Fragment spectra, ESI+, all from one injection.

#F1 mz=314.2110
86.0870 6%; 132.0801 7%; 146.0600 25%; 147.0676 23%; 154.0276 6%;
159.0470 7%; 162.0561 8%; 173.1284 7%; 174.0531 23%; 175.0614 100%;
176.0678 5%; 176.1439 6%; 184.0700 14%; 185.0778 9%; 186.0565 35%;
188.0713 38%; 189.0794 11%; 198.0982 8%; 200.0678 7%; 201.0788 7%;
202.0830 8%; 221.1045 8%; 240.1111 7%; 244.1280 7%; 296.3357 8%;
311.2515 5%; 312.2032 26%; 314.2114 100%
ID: Ion C20H28NO2+, likely [M+H]+ of C20H27NO2; structure open. Retention 5.5 min.
Structure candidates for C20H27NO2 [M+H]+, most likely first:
  CCCCCCCCC=CCc1[nH]c2ccccc2c(=O)c1O (in silico) (0.15)
  1-hydroxy-2-[(Z)-undec-4-enyl]quinolin-4-one, CCCCCCC=CCCCc1cc(=O)c2ccccc2n1O (0.04)
  other (0.81)
Assigned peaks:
  314.2114 C20H28NO2+ precursor
  188.0713 C11H10NO2+
  186.0565 C11H8NO2+
  176.1439 C12H18N+
  174.0531 C10H8NO2+
  162.0561 C9H8NO2+
  146.0600 C9H8NO+
  132.0801 C9H10N+

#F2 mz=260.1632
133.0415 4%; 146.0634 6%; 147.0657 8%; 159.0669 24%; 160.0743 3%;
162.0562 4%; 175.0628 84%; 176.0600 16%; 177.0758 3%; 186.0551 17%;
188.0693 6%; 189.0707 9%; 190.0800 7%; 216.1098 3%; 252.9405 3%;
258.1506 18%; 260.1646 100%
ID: Ion C16H22NO2+, likely [M+H]+ of C16H21NO2; structure open. Retention 5.5 min.
Structure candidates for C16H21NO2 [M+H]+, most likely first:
  2-heptyl-3-hydroxy-4(1H)-Quinolone, CCCCCCCc1nc2ccccc2c(O)c1O (0.23)
  other (0.77)
Assigned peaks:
  260.1646 C16H22NO2+ precursor
  188.0693 C11H10NO2+ (C5H12 lost)
  162.0562 C9H8NO2+ (C7H14 lost)

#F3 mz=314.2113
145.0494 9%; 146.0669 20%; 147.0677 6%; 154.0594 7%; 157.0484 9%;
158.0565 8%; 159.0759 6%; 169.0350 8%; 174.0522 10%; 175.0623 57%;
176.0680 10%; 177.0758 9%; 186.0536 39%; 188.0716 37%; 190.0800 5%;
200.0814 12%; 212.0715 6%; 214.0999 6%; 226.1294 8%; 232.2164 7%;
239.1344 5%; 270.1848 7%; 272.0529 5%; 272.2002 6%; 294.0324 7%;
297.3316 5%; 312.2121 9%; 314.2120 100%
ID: Ion C20H28NO2+, likely [M+H]+ of C20H27NO2; structure open. Class: Quinolines and derivatives. Retention 5.5 min.
Assigned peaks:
  314.2120 C20H28NO2+ precursor
  272.2002 C18H26NO+ (C2H2O lost)
  270.1848 C18H24NO+ (C2H4O lost)
  188.0716 C11H10NO2+
  186.0536 C11H8NO2+

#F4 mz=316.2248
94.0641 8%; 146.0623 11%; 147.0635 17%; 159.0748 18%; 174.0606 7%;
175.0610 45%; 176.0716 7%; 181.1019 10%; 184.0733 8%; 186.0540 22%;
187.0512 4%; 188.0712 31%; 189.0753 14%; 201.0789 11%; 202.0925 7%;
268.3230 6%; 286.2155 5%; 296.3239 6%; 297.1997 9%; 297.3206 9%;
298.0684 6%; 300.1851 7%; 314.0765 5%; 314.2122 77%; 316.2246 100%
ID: Tentative composition C20H30NO2+. This scan alone may not settle the call. Retention 5.5 min.

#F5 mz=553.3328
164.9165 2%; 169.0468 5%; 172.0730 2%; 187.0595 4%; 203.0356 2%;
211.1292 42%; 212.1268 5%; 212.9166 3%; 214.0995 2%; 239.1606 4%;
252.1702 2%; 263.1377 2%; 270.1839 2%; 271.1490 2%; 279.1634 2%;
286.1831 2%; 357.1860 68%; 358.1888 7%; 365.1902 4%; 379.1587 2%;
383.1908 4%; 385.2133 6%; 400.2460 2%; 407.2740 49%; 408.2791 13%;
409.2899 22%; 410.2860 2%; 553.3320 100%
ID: Ion C28H50NaO9+, likely [M+Na]+ of C28H50O9; structure open. This scan alone may not settle the call. Retention 5.6 min.
Structure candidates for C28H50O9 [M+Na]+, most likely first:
  CCCCCCC=CCC(CC(=O)OC(CCCCCCC)CC(=O)O)OC1OC(C)C(O)C(O)C1O (0.16)
  CCCCCCCC=CC(CC(=O)O)OC(=O)CC(CCCCCCC)OC1OC(C)C(O)C(O)C1O (in silico) (0.05)
  other (0.79)
Assigned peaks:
  553.3320 C28H50NaO9+ precursor
  407.2740 C22H40NaO5+
  365.1902 C18H30NaO6+
  357.1860 C16H30NaO7+
  239.1606 C12H24NaO3+
  211.1292 C10H20NaO3+
  169.0468 C6H10NaO4+

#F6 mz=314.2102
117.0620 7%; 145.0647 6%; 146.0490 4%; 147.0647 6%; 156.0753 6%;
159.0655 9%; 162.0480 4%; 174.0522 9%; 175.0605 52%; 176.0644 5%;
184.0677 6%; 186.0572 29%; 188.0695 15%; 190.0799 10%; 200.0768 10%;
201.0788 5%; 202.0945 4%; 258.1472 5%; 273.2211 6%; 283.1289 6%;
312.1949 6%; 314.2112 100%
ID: Tentative composition C20H28NO2+. Retention 5.6 min.

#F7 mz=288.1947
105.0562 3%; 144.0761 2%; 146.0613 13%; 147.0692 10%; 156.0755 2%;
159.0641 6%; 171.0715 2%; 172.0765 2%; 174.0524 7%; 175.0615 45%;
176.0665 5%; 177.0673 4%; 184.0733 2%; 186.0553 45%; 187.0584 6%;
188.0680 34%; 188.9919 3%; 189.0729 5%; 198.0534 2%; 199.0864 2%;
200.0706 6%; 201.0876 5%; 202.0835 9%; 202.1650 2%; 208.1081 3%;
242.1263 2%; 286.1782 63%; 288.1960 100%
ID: The ion is C18H26NO2+. Retention 5.6 min.

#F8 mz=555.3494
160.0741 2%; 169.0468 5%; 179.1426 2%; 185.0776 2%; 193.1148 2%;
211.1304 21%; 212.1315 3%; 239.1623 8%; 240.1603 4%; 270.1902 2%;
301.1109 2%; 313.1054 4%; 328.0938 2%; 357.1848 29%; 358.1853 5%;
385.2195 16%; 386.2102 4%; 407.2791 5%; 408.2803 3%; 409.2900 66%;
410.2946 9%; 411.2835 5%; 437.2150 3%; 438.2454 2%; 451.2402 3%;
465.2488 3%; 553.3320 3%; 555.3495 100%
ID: Tentatively CCCCCCCCCC(CC(=O)O)OC(=O)CC(CCCCCCC)OC1OC(C)C(O)C(O)C1O or a related isomer (C28H52O9, [M+Na]+). Retention 5.7 min.
Structure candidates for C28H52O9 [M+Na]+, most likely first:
  CCCCCCCCCC(CC(=O)O)OC(=O)CC(CCCCCCC)OC1OC(C)C(O)C(O)C1O (0.40)
  CCCCCCCCCC(CC(=O)OC(CCCCCCC)CC(=O)O)OC1OC(C)C(O)C(O)C1O (0.15)
  other (0.45)
Assigned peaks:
  555.3495 C28H52NaO9+ precursor
  409.2900 C22H42NaO5+
  407.2791 C22H40NaO5+
  357.1848 C16H30NaO7+
  169.0468 C6H10NaO4+

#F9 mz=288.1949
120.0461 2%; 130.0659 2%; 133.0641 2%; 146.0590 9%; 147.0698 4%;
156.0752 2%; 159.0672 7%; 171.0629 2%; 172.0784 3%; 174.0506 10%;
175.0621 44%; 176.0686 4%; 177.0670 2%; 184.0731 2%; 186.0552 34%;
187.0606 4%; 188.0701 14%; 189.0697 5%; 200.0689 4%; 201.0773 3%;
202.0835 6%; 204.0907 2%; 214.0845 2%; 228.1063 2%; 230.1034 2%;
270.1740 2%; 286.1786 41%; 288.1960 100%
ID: The ion is C18H26NO2+. Retention 5.7 min.

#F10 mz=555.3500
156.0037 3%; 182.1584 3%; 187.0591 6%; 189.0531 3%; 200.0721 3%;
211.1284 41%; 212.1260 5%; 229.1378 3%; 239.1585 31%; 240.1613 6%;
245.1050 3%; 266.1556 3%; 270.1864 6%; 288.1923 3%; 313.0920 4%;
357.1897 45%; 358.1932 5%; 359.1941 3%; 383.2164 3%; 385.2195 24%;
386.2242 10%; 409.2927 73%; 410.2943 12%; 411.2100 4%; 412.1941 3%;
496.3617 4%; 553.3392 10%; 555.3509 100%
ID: Tentatively CCCCCCCCCC(CC(=O)O)OC(=O)CC(CCCCCCC)OC1OC(C)C(O)C(O)C1O or a related isomer (C28H52O9, [M+Na]+). Retention 5.7 min.
Structure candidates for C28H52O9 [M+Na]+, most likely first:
  CCCCCCCCCC(CC(=O)O)OC(=O)CC(CCCCCCC)OC1OC(C)C(O)C(O)C1O (0.40)
  CCCCCCCCCC(CC(=O)OC(CCCCCCC)CC(=O)O)OC1OC(C)C(O)C(O)C1O (0.15)
  other (0.45)
Assigned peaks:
  555.3509 C28H52NaO9+ precursor
  409.2927 C22H42NaO5+
  313.0920 C12H18NaO8+
  211.1284 C10H20NaO3+

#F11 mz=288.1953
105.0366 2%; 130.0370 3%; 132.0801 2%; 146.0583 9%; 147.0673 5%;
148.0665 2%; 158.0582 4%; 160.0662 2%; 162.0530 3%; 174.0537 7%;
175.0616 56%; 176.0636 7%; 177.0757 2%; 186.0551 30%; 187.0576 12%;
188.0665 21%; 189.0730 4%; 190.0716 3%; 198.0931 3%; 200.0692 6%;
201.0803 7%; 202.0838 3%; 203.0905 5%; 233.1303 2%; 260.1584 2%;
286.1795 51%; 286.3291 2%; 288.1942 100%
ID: The ion is C18H26NO2+. Retention 5.7 min.

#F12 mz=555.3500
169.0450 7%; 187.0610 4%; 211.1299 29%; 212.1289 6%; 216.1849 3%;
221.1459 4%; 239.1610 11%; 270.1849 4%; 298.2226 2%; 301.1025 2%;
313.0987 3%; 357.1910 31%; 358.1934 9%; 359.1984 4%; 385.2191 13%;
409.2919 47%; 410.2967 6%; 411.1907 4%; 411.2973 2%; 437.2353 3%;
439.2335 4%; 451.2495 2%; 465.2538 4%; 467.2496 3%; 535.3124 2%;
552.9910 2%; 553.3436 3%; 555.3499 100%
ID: Tentatively CCCCCCCCCC(CC(=O)O)OC(=O)CC(CCCCCCC)OC1OC(C)C(O)C(O)C1O or a related isomer (C28H52O9, [M+Na]+). Retention 5.7 min.
Structure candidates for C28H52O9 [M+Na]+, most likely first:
  CCCCCCCCCC(CC(=O)O)OC(=O)CC(CCCCCCC)OC1OC(C)C(O)C(O)C1O (0.40)
  CCCCCCCCCC(CC(=O)OC(CCCCCCC)CC(=O)O)OC1OC(C)C(O)C(O)C1O (0.15)
  other (0.45)
Assigned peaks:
  439.2335 C21H36NaO8+
  409.2919 C22H42NaO5+
  239.1610 C12H24NaO3+
  211.1299 C10H20NaO3+
  187.0610 C8H11O5+

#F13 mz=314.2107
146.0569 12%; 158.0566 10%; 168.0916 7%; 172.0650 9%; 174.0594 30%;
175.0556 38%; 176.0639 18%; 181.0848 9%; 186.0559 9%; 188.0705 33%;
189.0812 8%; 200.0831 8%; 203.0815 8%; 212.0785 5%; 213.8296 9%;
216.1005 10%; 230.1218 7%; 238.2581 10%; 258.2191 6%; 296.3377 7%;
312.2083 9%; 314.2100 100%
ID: Tentative composition C20H28NO2+. This scan alone may not settle the call. Retention 5.7 min.

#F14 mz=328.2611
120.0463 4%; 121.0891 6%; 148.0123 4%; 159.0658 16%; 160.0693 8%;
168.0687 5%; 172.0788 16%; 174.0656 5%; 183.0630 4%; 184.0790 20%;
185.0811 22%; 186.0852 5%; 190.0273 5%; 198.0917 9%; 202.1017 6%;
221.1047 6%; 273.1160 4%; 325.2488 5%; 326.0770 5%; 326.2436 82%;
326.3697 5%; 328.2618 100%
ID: Tentative composition C22H34NO+. This scan alone may not settle the call. Much of the strong signal is not assigned to this ion. Retention 5.7 min.

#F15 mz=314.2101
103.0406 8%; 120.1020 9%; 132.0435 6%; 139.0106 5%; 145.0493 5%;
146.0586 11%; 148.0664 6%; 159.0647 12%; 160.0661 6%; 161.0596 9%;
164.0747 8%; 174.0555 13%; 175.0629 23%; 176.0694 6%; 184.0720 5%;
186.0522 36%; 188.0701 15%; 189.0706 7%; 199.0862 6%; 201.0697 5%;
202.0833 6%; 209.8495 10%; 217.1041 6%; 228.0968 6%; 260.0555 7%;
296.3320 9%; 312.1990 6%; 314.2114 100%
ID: Tentative composition C20H28NO2+. Retention 5.8 min.

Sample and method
Organism or sample type: Pseudomonas aeruginosa
Acquired on: microTOF LC
Study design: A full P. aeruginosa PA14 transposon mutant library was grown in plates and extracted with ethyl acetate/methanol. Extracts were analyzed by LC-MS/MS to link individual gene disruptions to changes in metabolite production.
Extract: ethyl acetate/methanol
Genotype: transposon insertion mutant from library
Strain: PA14
Project: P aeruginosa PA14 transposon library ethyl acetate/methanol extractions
Tags: proteomics
Accession: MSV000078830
